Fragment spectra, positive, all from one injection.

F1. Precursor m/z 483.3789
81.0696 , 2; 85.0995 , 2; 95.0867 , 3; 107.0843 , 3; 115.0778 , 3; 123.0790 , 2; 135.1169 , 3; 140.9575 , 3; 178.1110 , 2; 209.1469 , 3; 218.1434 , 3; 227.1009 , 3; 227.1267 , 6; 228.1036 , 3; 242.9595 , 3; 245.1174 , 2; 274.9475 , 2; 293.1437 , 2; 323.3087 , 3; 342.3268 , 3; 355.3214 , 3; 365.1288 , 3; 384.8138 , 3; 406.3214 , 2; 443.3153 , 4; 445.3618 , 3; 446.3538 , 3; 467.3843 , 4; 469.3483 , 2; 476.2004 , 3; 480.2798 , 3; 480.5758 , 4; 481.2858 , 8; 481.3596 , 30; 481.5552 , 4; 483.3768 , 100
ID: By mass alone: 135.1169 C10H15+, 81.0696 C6H9+. RT = 7.7 min

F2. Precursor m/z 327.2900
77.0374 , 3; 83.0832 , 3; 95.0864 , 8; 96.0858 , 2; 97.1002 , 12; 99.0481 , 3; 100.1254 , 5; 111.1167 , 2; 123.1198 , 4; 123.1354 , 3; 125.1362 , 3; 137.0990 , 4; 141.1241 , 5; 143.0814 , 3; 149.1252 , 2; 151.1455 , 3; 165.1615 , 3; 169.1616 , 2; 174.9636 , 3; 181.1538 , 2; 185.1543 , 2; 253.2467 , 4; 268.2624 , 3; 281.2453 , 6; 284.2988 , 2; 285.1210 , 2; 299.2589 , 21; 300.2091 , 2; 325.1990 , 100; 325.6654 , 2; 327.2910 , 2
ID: Tentative composition C20H39O3+. This scan alone may not settle the call. Much of the strong signal is not assigned to this ion. RT = 7.7 min

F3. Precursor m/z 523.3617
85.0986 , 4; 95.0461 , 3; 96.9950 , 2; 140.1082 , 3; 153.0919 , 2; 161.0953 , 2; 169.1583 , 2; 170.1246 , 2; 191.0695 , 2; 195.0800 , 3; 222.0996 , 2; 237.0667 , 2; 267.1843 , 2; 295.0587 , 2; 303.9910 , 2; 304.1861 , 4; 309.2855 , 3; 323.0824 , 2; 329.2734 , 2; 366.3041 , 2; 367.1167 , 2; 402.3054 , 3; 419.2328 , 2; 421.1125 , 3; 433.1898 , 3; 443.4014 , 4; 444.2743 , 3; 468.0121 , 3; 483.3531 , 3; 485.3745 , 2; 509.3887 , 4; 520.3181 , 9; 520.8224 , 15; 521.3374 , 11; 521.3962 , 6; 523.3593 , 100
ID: Tentative composition C30H51O7+. This scan alone may not settle the call. RT = 7.7 min

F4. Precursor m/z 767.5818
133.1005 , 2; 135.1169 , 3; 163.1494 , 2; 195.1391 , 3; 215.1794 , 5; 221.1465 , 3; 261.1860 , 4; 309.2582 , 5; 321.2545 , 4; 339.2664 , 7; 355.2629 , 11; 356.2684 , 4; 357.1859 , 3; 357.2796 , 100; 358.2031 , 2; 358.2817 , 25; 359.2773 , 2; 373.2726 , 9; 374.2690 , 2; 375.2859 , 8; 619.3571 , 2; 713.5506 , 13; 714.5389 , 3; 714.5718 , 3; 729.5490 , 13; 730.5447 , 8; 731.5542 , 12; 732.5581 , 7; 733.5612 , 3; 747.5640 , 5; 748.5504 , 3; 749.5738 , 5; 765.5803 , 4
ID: C48H79O7+; most likely C48H78O7 as [M+H]+. No structure assigned. Likely class: Steroids and steroid derivatives. (p = 0.82). RT = 7.7 min.
Assigned peaks: m/z 713.5506 C48H73O4+ (3 H2O lost); m/z 373.2726 C24H37O3+; m/z 357.2796 C24H37O2+; m/z 355.2629 C24H35O2+; m/z 339.2664 C24H35O+; m/z 309.2582 C23H33+; m/z 215.1794 C16H23+
Structure candidates for C48H78O7 [M+H]+, most likely first: CC(CCC(=O)OC1CCC2(C)C(CCC3C2CC(O)C2(C)C(C(C)CCC(=O)O)CCC32)C1)C1CCC2C3CCC4CC(O)CCC4(C)C3CC(O)C12C 18%; CC(CCC(=O)OC1CCC2(C)C(C1)CC(O)C1C2CCC2(C)C(C(C)CCC(=O)O)CCC12)C1CCC2C3C(O)CC4CC(O)CCC4(C)C3CCC12C 4%; not listed 78%

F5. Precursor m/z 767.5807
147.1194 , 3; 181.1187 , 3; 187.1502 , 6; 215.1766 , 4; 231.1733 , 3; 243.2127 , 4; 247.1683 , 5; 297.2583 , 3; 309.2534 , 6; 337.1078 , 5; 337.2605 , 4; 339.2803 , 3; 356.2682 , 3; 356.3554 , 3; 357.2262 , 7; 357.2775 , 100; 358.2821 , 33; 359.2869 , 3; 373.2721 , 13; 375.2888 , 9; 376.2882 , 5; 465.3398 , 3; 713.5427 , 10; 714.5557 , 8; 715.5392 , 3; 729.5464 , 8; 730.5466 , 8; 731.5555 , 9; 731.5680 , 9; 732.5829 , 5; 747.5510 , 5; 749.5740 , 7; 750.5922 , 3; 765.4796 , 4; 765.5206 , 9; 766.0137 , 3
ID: C48H79O7+; most likely C48H78O7 as [M+H]+. No structure assigned. Likely class: Steroids and steroid derivatives. This scan alone may not settle the call. (p = 0.83). RT = 7.7 min.
Assigned peaks: m/z 375.2888 C24H39O3+; m/z 373.2721 C24H37O3+; m/z 357.2775 C24H37O2+; m/z 357.2262 C19H33O6+; m/z 337.1078 C20H17O5+; m/z 247.1683 C16H23O2+

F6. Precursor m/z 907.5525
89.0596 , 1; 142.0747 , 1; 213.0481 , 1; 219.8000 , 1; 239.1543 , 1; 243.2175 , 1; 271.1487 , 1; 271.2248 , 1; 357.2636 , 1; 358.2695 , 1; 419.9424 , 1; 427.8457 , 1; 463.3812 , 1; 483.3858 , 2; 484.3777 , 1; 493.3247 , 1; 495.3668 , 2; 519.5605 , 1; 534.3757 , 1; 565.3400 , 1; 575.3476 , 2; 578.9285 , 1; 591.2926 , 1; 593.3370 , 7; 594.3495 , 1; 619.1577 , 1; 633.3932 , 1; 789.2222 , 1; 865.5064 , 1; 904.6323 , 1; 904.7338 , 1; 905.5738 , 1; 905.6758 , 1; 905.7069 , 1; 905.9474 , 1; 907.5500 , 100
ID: Mass differences fit C3H6 to 865.5064. By mass alone: 89.0596 C4H9O2+. RT = 7.8 min

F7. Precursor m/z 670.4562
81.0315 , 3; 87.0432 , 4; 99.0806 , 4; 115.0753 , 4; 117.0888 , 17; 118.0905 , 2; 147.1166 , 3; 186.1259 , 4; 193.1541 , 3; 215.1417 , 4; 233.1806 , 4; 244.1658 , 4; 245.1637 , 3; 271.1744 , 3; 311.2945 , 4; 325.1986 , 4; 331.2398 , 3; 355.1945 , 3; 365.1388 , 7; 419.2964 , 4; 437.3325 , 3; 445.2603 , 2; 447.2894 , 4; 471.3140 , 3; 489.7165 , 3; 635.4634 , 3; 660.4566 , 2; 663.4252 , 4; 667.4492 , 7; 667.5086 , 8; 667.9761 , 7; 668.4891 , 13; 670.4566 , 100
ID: By mass alone: 147.1166 C11H15+, 115.0753 C6H11O2+, 99.0806 C6H11O+. RT = 7.8 min

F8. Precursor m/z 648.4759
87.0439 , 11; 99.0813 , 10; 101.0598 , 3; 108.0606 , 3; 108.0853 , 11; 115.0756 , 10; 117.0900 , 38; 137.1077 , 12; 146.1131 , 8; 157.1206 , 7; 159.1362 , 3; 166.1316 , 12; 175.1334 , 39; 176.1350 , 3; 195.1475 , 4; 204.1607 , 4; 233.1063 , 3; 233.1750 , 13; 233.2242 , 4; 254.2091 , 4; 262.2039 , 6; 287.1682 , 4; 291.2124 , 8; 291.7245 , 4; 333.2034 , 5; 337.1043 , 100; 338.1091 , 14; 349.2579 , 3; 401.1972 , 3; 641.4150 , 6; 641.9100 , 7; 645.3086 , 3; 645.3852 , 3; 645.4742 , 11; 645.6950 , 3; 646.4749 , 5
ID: By mass alone: 137.1077 C8H13N2+, 115.0756 C6H11O2+, 87.0439 C4H7O2+. RT = 7.8 min

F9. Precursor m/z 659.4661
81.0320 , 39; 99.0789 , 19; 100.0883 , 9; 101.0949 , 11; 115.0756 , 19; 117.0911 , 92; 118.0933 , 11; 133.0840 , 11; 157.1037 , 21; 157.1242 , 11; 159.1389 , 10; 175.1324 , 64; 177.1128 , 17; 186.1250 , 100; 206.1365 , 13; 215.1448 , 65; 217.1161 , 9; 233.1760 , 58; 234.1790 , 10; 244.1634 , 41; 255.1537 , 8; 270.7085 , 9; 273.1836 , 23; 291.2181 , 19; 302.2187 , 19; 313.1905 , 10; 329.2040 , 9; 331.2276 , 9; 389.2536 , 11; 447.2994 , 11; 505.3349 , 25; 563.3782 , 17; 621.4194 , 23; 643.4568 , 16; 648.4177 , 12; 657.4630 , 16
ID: By mass alone: 117.0911 C6H13O2+, 115.0756 C6H11O2+. RT = 7.8 min

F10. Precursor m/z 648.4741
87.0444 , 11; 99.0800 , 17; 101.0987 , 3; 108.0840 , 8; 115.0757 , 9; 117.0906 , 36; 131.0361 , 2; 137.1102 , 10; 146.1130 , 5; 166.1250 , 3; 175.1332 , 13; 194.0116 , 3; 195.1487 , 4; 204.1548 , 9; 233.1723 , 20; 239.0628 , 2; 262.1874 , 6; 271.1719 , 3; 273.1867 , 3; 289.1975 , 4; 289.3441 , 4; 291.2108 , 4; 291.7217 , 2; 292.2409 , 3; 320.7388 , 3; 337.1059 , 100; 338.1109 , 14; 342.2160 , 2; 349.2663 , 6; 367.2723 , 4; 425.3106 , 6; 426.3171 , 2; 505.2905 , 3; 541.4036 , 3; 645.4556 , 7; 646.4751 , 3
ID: By mass alone: 117.0906 C6H13O2+, 115.0757 C6H11O2+, 99.0800 C6H11O+, 87.0444 C4H7O2+. RT = 7.8 min

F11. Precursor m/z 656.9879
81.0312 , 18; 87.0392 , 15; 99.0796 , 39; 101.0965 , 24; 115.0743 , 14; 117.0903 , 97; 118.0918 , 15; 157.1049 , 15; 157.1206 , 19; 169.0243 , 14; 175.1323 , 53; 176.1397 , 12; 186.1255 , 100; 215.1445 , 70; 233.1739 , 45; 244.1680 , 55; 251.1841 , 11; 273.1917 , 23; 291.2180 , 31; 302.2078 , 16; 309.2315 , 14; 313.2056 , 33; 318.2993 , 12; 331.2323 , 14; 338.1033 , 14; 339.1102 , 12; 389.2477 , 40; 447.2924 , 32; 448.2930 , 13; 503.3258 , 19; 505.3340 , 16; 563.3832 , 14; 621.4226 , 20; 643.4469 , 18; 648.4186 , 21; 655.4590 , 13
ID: By mass alone: 169.0243 C6H5N2O4+, 101.0965 C6H13O+. RT = 7.8 min

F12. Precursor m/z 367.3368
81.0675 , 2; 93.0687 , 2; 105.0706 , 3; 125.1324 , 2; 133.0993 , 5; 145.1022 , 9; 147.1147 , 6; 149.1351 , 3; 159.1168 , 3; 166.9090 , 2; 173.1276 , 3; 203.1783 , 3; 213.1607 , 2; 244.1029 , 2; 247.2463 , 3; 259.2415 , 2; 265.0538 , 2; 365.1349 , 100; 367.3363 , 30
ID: Ion formula C27H43+; adduct and structure open. This scan alone may not settle the call. Much of the strong signal is not assigned to this ion. RT = 7.9 min

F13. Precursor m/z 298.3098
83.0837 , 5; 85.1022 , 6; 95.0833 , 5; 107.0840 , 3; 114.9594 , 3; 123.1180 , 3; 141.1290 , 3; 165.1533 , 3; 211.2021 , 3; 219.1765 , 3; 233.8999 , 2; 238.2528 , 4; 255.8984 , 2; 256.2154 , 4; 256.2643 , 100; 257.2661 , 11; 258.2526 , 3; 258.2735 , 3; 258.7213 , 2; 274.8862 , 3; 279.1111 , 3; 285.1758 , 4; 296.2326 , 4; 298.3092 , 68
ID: Ion formula C19H40NO+; adduct and structure open. This scan alone may not settle the call. RT = 7.9 min

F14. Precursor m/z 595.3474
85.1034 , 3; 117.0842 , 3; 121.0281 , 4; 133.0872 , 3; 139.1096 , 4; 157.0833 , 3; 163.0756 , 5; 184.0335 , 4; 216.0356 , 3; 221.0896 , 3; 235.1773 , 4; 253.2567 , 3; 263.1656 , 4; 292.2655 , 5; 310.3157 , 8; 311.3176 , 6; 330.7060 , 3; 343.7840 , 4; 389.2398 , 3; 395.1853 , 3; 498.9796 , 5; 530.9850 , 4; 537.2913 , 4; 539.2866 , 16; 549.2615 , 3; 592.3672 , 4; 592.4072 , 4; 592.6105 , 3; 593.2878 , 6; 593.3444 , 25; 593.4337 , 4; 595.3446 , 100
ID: Tentative composition C30H52NaO10+. This ion alone may not settle the call. RT = 7.9 min

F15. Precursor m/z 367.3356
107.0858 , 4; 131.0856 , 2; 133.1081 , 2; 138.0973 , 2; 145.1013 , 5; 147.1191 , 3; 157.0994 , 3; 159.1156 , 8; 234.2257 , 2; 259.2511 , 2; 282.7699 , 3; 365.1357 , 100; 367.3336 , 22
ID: Ion formula C27H43+; adduct and structure open. This scan alone may not settle the call. Much of the strong signal is not assigned to this ion. RT = 7.9 min

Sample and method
Species: Homo sapiens
Acquired on: maXis
Material: feces
Project: Danone fermentation study
